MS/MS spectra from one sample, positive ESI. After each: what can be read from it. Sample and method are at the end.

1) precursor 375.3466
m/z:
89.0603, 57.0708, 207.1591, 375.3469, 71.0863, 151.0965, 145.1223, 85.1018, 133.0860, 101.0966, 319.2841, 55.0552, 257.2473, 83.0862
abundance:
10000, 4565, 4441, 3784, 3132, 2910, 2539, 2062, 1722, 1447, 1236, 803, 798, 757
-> Assigned ions: 207.1591 C10H23O4+, 57.0708 C4H9+. [M+H]+ of C22H46O4; a weak lead is 1-[2-[2-(2-butoxyethoxy)ethoxy]ethoxy]dodecane, CCCCCCCCCCCCOCCOCCOCCOCCCC or something close to it. Likely class: Organooxygen compounds. Estimated probability 0.61. Observed at 13.9 min.
Chance of each structure for C22H46O4 [M+H]+: 1-[2-[2-(2-butoxyethoxy)ethoxy]ethoxy]dodecane, CCCCCCCCCCCCOCCOCCOCCOCCCC, p=0.61 | 2-[2-(2-hexadecoxyethoxy)ethoxy]ethanol, CCCCCCCCCCCCCCCCOCCOCCOCCO, p=0.09 | not listed, p=0.30

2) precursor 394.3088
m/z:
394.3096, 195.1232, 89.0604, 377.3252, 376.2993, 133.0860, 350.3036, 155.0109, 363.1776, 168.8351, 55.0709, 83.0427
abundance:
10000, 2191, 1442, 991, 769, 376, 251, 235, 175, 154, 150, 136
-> Neutral losses: H2O to 376.2993. By mass alone: 89.0604 C4H9O2+. Possible markers: 89.0604 (polyethylene glycol unit). Observed at 13.7 min.

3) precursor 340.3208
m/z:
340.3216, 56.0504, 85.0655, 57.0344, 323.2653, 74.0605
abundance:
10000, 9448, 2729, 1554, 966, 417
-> C21H42NO2+; most likely C21H41NO2 as [M+H]+. No structure assigned. Estimated probability 0.74. Observed at 13.8 min.
Chance of each structure for C21H41NO2 [M+H]+: N-(4-oxopentyl)hexadecanamide, CCCCCCCCCCCCCCCC(=O)NCCCC(C)=O, p=0.43 | not listed, p=0.57

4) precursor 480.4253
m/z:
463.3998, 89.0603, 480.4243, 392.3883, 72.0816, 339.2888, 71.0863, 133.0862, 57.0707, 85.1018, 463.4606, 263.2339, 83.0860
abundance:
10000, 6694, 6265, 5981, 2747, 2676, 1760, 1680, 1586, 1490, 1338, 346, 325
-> Neutral losses: NH3 to 463.3998. By mass alone: 133.0862 C6H13O3+, 89.0603 C4H9O2+, 85.1018 C6H13+, 72.0816 C4H10N+, 71.0863 C5H11+, 57.0707 C4H9+. Possible markers: 133.0862 (polyethylene glycol unit), 89.0603 (polyethylene glycol unit). Observed at 13.7 min.

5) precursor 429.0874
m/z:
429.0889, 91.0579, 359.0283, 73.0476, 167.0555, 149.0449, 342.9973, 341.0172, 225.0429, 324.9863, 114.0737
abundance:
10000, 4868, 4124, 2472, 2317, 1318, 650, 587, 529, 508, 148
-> Likely siloxane background ion. Estimated probability 0.95. Observed at 13.7 min.

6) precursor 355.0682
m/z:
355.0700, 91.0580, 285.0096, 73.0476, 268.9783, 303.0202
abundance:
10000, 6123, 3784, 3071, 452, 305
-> Likely siloxane background ion. Estimated probability 0.95. Observed at 13.7 min.

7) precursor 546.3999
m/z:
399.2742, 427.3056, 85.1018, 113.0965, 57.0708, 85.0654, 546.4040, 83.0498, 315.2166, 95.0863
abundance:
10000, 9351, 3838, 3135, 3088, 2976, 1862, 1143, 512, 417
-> C29H56NO8+; most likely C29H52O8 as [M+NH4]+. No structure assigned. A better scan would help confirm this. Estimated probability 0.87. Observed at 13.9 min.
Chance of each structure for C29H52O8 [M+NH4]+: CCCCCCC(=O)OCC(COC(=O)CCCC)(COC(=O)CCCC)COC(=O)CCCCCC, p=0.37 | not listed, p=0.63

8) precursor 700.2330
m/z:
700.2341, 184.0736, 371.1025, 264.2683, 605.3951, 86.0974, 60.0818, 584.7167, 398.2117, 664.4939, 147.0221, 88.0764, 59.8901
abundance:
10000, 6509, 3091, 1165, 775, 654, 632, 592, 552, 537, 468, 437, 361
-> By mass alone: 88.0764 C4H10NO+, 86.0974 C5H12N+. Ranked ion formulas (unconfirmed): C29H44NNaO15P+, score 0.25. Observed at 13.7 min.

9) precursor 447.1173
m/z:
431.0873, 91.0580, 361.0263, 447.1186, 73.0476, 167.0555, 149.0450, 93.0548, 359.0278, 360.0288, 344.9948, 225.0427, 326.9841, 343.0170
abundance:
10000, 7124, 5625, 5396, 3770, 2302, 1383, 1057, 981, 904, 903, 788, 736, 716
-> By mass alone: 93.0548 C3H9O3+. Ranked ion formulas (unconfirmed): C16H23N4O9S+, score 0.22. Observed at 13.7 min.

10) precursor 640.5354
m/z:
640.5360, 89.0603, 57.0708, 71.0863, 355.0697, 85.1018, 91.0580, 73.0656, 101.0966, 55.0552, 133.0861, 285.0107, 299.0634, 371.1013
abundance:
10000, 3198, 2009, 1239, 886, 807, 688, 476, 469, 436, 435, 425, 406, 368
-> Peaks explained: 101.0966 C6H13O+, 85.1018 C6H13+, 73.0656 C4H9O+, 71.0863 C5H11+, 57.0708 C4H9+, 55.0552 C4H7+. [M+NH4]+ of C34H70O9; a weak lead is CCCCCCCCCCCCCCCCCCOCCOCCOCCOCCOCCOCCOCCOCCO or something close to it. Likely class: Organooxygen compounds. Estimated probability 0.58. Observed at 13.8 min.
Chance of each structure for C34H70O9 [M+NH4]+: CCCCCCCCCCCCCCCCCCOCCOCCOCCOCCOCCOCCOCCOCCO, p=0.58 | not listed, p=0.42

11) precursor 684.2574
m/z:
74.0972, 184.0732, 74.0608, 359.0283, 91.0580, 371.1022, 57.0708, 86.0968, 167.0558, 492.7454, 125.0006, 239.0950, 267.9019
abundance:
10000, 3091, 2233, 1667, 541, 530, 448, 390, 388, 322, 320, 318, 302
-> By mass alone: 74.0972 C4H12N+, 74.0608 C3H8NO+. Observed at 13.7 min.

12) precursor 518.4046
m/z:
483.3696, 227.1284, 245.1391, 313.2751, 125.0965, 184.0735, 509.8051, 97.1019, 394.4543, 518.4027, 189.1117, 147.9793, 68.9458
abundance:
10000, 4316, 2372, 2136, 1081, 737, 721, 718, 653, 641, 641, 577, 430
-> Neutral losses: H2O + NH3 to 483.3696. Ion formula probably C28H56NO7+. Observed at 13.7 min.

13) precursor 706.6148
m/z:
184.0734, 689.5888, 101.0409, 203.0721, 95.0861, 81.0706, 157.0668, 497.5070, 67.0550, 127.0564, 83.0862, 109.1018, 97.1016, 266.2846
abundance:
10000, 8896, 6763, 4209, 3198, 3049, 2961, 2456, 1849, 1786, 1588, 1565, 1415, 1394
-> By mass alone: 109.1018 C8H13+, 97.1016 C7H13+, 95.0861 C7H11+, 83.0862 C6H11+, 81.0706 C6H9+, 67.0550 C5H7+. Observed at 13.9 min.

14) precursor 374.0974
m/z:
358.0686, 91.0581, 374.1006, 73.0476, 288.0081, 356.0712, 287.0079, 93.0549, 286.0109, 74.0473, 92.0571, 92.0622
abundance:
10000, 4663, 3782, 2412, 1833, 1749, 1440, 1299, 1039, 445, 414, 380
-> Ranked ion formulas (unconfirmed): C15H18F2N3O4S+, score 0.75. The first would be C15H17F2N3O4S as [M+H]+. If C15H18F2N3O4S+: peaks explained: 358.0686 C14H14F2N3O4S+, 286.0109 C10H6F2N3O3S+, 93.0549 C3H9O3+, 91.0581 C4H11S+. Observed at 13.8 min.

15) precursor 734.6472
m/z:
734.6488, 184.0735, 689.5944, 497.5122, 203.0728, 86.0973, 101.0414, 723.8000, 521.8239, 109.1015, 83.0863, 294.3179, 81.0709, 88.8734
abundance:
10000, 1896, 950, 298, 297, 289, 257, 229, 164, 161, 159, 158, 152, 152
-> Neutral losses: C2H7N to 689.5944. By mass alone: 109.1015 C8H13+, 86.0973 C5H12N+, 83.0863 C6H11+, 81.0709 C6H9+. Observed at 13.9 min.

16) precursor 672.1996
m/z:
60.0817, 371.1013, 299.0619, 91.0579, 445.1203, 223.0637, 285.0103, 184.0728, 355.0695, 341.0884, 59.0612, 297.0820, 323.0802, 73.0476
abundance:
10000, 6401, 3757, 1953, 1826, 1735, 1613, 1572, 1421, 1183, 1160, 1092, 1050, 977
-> Likely siloxane background ion. A better scan would help confirm this. Estimated probability 0.93. Observed at 13.7 min.

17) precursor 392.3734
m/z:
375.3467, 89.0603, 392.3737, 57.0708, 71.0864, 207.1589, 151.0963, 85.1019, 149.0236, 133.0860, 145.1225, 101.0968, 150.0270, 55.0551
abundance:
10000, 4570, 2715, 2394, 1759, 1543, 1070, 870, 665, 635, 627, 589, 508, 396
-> Assigned ions: 151.0963 C6H15O4+, 85.1019 C6H13+, 71.0864 C5H11+, 57.0708 C4H9+. Composition C22H50NO4+; not identified further. Observed at 13.8 min.

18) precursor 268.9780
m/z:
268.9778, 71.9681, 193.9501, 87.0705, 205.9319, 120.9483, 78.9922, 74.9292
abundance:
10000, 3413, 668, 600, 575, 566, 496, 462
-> Likely inorganic or metal-containing ion. Estimated probability 0.65. Observed at 13.7 min.

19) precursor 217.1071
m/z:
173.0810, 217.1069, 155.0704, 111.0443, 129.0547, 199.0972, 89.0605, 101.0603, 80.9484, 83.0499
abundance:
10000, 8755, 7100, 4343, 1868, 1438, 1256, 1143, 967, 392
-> Neutral losses: H2O to 199.0972. Tentatively Lactone G (AA-DEG), O=C1CCCCC(=O)OCCOCCO1 (C10H16O5, [M+H]+). A better scan would help confirm this. Estimated probability 0.58. Observed at 13.8 min.
Chance of each structure for C10H16O5 [M+H]+: Lactone G (AA-DEG), O=C1CCCCC(=O)OCCOCCO1, p=0.58 | not listed, p=0.42

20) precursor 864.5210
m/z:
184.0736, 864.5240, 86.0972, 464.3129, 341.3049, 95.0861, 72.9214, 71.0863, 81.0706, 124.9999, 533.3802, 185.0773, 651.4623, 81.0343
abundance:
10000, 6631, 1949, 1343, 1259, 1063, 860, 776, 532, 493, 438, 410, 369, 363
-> By mass alone: 95.0861 C7H11+, 86.0972 C5H12N+, 81.0706 C6H9+, 71.0863 C5H11+. Observed at 13.7 min.

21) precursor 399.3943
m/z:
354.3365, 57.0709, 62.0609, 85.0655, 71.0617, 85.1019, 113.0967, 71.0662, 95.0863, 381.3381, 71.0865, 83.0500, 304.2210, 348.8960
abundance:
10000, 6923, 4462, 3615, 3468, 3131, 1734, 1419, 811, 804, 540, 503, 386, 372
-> Assigned ions: 85.1019 C6H13+, 85.0655 C5H9O+, 62.0609 C2H8NO+, 57.0709 C4H9+. Ion formula probably C24H51N2O2+. Estimated probability 0.70. Observed at 13.8 min.

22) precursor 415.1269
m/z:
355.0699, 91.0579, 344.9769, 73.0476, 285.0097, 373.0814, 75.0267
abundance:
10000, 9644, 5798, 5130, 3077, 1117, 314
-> Likely siloxane background ion. Estimated probability 0.95. Observed at 13.7 min.

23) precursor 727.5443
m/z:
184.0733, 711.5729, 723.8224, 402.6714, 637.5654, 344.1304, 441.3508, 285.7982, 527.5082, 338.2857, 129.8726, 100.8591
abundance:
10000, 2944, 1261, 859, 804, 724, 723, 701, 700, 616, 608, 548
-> Ranked ion formulas (unconfirmed): C38H76N2NaO9+, score 0.11. Observed at 13.9 min.

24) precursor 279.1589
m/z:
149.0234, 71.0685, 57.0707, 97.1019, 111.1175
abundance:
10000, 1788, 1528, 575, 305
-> Assigned ions: 149.0234 C8H5O3+, 97.1019 C7H13+, 57.0707 C4H9+. C16H23O4+; most likely C16H22O4 as [M+H]+. No structure assigned. Likely class: Benzene and substituted derivatives. Estimated probability 0.95. Observed at 13.9 min.
Chance of each structure for C16H22O4 [M+H]+: Dibutyl phthalate, CCCCOC(=O)c1ccccc1C(=O)OCCCC, p=0.30 | Diisobutyl phthalate, CC(C)COC(=O)c1ccccc1C(=O)OCC(C)C, p=0.08 | not listed, p=0.62

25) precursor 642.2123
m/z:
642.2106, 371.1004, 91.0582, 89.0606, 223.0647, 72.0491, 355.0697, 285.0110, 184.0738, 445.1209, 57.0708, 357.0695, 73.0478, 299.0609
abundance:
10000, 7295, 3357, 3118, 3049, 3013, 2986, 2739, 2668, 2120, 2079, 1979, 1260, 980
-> By mass alone: 89.0606 C4H9O2+. Possible markers: 89.0606 (polyethylene glycol unit). Observed at 13.7 min.

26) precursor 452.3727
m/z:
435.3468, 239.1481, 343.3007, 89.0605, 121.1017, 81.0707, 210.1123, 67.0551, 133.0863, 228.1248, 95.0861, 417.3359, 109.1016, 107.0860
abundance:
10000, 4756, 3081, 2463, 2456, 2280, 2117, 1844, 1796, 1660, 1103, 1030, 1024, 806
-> Neutral losses: NH3 to 435.3468. Peaks explained: 343.3007 C24H39O+, 121.1017 C9H13+. Ion formula probably C27H50NO4+. Observed at 13.9 min.

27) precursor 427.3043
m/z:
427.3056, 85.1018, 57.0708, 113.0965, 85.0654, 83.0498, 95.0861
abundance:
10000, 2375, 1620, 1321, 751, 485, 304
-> By mass alone: 113.0965 C7H13O+, 95.0861 C7H11+, 85.1018 C6H13+, 85.0654 C5H9O+, 83.0498 C5H7O+, 57.0708 C4H9+. Ranked ion formulas (unconfirmed): C24H43O6+, score 0.72. The first would be C24H42O6 as [M+H]+. Observed at 13.9 min.

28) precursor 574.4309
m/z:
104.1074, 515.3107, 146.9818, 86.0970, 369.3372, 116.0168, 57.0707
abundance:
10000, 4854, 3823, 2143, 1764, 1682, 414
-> By mass alone: 104.1074 C5H14NO+, 86.0970 C5H12N+. Possible markers: 104.1074 (choline), 86.0970 (leucine or isoleucine immonium). Observed at 13.9 min.

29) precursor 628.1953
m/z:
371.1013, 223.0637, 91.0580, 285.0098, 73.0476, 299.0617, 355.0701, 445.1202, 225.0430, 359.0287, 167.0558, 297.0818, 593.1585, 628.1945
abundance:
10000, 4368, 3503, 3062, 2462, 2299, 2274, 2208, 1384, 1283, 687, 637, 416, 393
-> Likely siloxane background ion. Estimated probability 0.95. Observed at 13.8 min.

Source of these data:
Sample origin: Mus musculus
Instrument: Q Exactive
Sample: material: whole brain; genotype: wild type; extract: chloroform lipid extract, 3x diluted; method: reverse phase LC, Q Exactive, positive mode
Title: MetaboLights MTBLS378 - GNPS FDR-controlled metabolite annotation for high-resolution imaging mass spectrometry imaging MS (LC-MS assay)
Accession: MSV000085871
